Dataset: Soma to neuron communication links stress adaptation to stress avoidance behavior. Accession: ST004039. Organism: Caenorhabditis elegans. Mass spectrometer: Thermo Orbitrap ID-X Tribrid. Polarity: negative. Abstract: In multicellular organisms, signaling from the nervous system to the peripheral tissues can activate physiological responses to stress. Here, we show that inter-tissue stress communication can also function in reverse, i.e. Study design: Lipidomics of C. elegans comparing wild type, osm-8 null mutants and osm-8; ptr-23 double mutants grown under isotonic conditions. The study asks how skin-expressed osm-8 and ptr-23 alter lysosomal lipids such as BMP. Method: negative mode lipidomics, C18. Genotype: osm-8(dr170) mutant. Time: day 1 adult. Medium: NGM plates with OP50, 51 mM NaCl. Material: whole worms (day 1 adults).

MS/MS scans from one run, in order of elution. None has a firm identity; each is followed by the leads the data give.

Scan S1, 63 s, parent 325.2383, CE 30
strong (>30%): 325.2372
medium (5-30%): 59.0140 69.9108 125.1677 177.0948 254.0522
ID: Tentative composition C19H33O4-. The spectrum may be mixed.

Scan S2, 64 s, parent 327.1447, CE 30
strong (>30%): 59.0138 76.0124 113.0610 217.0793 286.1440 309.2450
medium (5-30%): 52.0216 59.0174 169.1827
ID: Tentative composition C16H23O7-. This scan alone may not settle the call. The spectrum may be mixed.

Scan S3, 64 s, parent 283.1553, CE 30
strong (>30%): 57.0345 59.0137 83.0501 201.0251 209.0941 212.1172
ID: Tentative composition C15H23O5-. This scan alone may not settle the call. Estimated probability 0.83. The spectrum may be mixed.
Peaks:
  57.0345: C3H5O-
  59.0137: C2H3O2-
  83.0501: C5H7O-

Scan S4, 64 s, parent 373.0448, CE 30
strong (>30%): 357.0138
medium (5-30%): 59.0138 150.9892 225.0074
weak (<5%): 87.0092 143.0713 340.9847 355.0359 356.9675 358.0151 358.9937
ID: Tentative formulas, best first: C15H18ClN2O3S2- 0.17.

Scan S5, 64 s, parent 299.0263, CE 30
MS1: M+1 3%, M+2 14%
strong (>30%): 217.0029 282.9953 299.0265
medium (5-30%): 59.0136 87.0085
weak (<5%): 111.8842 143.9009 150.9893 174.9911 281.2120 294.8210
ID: Not annotated.

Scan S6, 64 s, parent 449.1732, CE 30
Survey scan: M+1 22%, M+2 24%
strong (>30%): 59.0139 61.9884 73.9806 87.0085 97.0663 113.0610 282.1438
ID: Tentative composition C24H30ClO6-. This ion alone may not settle the call. Estimated probability 0.73.
Peaks:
  59.0139: C2H3O2-
  87.0085: C3H3O3-
  97.0663: C6H9O-
  113.0610: C6H9O2-

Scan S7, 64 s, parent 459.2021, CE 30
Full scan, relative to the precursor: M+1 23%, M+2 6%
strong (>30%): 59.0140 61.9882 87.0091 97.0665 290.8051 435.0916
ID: Tentative composition C25H31O8-. This scan alone may not settle the call. Estimated probability 0.88.
Peaks:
  59.0140: C2H3O2-
  87.0091: C3H3O3-
  97.0665: C6H9O-

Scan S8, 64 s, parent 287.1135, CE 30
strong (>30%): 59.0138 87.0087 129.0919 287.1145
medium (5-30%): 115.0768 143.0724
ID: Tentative composition C13H19O7-. This scan alone may not settle the call. Estimated probability 0.83. The spectrum may be mixed.
Peaks:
  59.0138: C2H3O2-
  87.0087: C3H3O3-
  115.0768: C6H11O2- loss of C7H8O5
  129.0919: C7H13O2- loss of C6H6O5
  287.1145: C13H19O7- (precursor)

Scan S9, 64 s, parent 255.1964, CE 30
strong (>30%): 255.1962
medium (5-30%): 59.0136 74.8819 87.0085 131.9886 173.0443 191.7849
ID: Tentative composition C15H27O3-. The spectrum may be mixed.

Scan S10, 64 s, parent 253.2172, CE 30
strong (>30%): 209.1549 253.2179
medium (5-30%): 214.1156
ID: Composition C16H29O2-; not identified further. This scan alone may not settle the call. Estimated probability 0.98. The spectrum may be mixed.
Peaks:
  209.1549: C13H21O2- loss of C3H8
  253.2179: C16H29O2- (precursor)

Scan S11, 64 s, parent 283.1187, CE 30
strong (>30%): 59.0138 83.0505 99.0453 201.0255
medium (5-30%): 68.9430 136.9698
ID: Tentative composition C14H19O6-. This scan alone may not settle the call. Estimated probability 0.72. The spectrum may be mixed.
Peaks:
  59.0138: C2H3O2-
  83.0505: C5H7O-
  99.0453: C5H7O2- loss of C9H12O4

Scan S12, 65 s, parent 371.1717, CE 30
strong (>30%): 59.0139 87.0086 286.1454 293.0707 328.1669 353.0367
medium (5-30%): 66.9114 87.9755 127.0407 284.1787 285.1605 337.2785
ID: Tentative composition C18H27O8-. This ion alone may not settle the call. Much of the strong signal is not assigned to this ion. The spectrum may be mixed.

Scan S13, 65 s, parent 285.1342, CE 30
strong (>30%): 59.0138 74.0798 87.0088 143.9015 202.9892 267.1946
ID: Composition C14H21O6-; not identified further. This scan alone may not settle the call. The spectrum may be mixed.

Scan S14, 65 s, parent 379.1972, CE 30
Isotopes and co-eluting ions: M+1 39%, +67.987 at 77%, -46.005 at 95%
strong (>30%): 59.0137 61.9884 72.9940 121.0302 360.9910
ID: Tentative composition C17H31O9-. This ion alone may not settle the call. Estimated probability 0.64.
Peaks:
  59.0137: C2H3O2-
  72.9940: C2HO3-
  121.0302: C7H5O2-

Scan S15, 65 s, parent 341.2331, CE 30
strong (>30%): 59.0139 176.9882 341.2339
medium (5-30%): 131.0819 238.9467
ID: Tentative composition C19H33O5-. Estimated probability 0.77. The spectrum may be mixed.
Peaks:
  59.0139: C2H3O2-
  341.2339: C19H33O5- (precursor)
